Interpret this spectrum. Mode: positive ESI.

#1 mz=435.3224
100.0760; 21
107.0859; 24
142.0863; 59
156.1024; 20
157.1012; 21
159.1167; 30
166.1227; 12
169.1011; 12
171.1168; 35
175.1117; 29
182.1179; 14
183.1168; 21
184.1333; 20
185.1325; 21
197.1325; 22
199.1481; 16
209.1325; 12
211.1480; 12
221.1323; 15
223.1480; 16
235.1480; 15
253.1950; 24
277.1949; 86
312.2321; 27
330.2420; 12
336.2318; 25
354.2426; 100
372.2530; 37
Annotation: Low-mass fragments fit 171.1168 C13H15+, 169.1011 C13H13+, 159.1167 C12H15+, 157.1012 C12H13+, 156.1024 C8H14NO2+, 107.0859 C8H11+. Tentative formulas, best first: C25H43N2O4+ (score 0.44, explains 82%). Eluted at 351 s.

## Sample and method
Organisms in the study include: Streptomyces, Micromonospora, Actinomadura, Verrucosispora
MS platform: Q Exactive
Material: bacterial culture crude extract
Strain: PTE-034
Extract: ethyl acetate
Medium: medium A1
Method: Q Exactive, C18, positive mode
Time: 7 days
Project: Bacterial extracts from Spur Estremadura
